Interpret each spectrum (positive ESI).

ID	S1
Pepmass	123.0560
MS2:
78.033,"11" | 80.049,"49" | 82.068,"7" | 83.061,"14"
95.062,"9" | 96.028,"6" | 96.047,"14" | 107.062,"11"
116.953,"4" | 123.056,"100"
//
Likely Nicotinamide, NC(=O)c1cccnc1 (C6H6N2O, [M+H]+). (p = 0.83). Observed at 7.6 min.
Possible structures for C6H6N2O [M+H]+ (probability): Nicotinamide, NC(=O)c1cccnc1: 0.83; something else: 0.17

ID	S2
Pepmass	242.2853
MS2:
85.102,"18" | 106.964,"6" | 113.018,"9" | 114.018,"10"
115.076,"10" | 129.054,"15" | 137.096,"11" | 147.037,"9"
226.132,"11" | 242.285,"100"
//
Tentative composition C16H36N+. Observed at 7.3 min.

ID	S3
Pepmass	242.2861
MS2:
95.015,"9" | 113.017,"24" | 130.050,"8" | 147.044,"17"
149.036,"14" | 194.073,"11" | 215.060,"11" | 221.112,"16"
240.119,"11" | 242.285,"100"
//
Tentative composition C16H36N+. A better scan would help confirm this. Observed at 7.5 min.

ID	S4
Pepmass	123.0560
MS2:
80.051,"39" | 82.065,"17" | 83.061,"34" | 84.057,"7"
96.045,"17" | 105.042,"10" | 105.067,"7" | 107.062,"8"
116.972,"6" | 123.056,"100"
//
Likely Nicotinamide, NC(=O)c1cccnc1 (C6H6N2O, [M+H]+). (p = 0.86). Observed at 7.1 min.
Possible structures for C6H6N2O [M+H]+ (probability): Nicotinamide, NC(=O)c1cccnc1: 0.86; something else: 0.14

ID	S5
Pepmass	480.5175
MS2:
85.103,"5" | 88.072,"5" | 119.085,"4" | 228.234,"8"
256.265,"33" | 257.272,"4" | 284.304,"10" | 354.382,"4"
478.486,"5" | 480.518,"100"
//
C32H66NO+; most likely C32H65NO as [M+H]+. No structure assigned. Class: Fatty Acyls. A better scan would help confirm this. (p = 0.91). Observed at 7.5 min.
Possible structures for C32H65NO [M+H]+ (probability): N-hexadecylhexadecanamide, CCCCCCCCCCCCCCCCNC(=O)CCCCCCCCCCCCCCC: 0.30; N-octadecyltetradecanamide, CCCCCCCCCCCCCCCCCCNC(=O)CCCCCCCCCCCCC: 0.26; N-tetradecyloctadecanamide, CCCCCCCCCCCCCCCCCC(=O)NCCCCCCCCCCCCCC: 0.03; something else: 0.41

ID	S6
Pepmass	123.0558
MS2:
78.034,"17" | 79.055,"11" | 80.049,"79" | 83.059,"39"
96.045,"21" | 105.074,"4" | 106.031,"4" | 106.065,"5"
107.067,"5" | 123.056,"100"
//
Likely Nicotinamide, NC(=O)c1cccnc1 (C6H6N2O, [M+H]+). (p = 0.86). Observed at 7.2 min.
Possible structures for C6H6N2O [M+H]+ (probability): Nicotinamide, NC(=O)c1cccnc1: 0.86; something else: 0.14

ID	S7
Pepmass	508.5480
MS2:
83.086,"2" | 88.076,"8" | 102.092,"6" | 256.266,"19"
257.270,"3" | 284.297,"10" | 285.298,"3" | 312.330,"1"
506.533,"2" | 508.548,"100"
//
[M+H]+ of C34H69NO; a weak lead is N-octadecylhexadecanamide, CCCCCCCCCCCCCCCCCCNC(=O)CCCCCCCCCCCCCCC or something close to it. (p = 0.51). Observed at 7.5 min.
Possible structures for C34H69NO [M+H]+ (probability): N-octadecylhexadecanamide, CCCCCCCCCCCCCCCCCCNC(=O)CCCCCCCCCCCCCCC: 0.51; N-hexadecyloctadecanamide, CCCCCCCCCCCCCCCCCC(=O)NCCCCCCCCCCCCCCCC: 0.10; something else: 0.39

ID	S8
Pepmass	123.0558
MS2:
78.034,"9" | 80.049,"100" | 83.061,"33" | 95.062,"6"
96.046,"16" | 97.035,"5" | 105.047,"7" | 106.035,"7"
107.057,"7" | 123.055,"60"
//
Likely Nicotinamide, NC(=O)c1cccnc1 (C6H6N2O, [M+H]+). A better scan would help confirm this. (p = 0.83). Observed at 7.5 min.
Possible structures for C6H6N2O [M+H]+ (probability): Nicotinamide, NC(=O)c1cccnc1: 0.83; Isonicotinamide, NC(=O)c1ccncc1: 0.05; something else: 0.12

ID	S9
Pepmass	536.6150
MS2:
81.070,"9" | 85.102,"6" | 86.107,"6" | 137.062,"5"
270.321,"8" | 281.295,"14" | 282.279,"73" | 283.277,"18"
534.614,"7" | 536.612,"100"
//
Tentative composition C37H78N+. A better scan would help confirm this. Some main peaks are unassigned, so the spectrum may be mixed. Observed at 7.3 min.

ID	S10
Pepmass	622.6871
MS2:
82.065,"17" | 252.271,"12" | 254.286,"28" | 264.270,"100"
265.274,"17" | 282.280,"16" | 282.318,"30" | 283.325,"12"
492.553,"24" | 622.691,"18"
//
Tentative composition C42H88NO+. Observed at 7.2 min.

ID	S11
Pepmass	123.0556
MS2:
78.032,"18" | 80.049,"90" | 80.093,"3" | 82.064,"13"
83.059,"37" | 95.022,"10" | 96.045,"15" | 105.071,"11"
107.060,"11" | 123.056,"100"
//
Likely Nicotinamide, NC(=O)c1cccnc1 (C6H6N2O, [M+H]+). (p = 0.82). Observed at 7.4 min.
Possible structures for C6H6N2O [M+H]+ (probability): Nicotinamide, NC(=O)c1cccnc1: 0.82; something else: 0.18

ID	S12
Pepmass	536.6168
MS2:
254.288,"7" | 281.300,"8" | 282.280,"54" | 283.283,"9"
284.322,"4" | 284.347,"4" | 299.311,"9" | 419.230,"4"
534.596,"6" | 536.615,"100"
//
Tentative composition C37H78N+. A better scan would help confirm this. Observed at 7.2 min.

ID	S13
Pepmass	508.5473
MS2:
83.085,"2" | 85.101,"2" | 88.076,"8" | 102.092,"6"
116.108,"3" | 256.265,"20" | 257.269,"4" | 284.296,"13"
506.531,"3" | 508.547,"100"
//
[M+H]+ of C34H69NO; a weak lead is N-octadecylhexadecanamide, CCCCCCCCCCCCCCCCCCNC(=O)CCCCCCCCCCCCCCC or something close to it. (p = 0.51). Observed at 7.3 min.
Possible structures for C34H69NO [M+H]+ (probability): N-octadecylhexadecanamide, CCCCCCCCCCCCCCCCCCNC(=O)CCCCCCCCCCCCCCC: 0.51; N-hexadecyloctadecanamide, CCCCCCCCCCCCCCCCCC(=O)NCCCCCCCCCCCCCCCC: 0.10; something else: 0.39

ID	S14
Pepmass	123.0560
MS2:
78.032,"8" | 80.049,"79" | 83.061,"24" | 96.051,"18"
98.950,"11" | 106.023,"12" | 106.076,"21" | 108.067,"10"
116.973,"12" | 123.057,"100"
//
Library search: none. Candidate ion formulas, none certain: C6H7N2O+ (35% of fragment height). By mass alone: 83.061 C4H7N2+. Observed at 7.2 min.

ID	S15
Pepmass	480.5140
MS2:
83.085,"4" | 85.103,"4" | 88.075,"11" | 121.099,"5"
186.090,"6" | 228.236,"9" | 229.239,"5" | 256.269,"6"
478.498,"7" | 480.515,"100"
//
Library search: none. No confident formula. By mass alone: 88.075 C4H10NO+, 85.103 C6H13+, 83.085 C6H11+. Observed at 7.5 min.

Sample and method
Source: Mus musculus
Acquired on: maXis
Material: heart tissue
Health: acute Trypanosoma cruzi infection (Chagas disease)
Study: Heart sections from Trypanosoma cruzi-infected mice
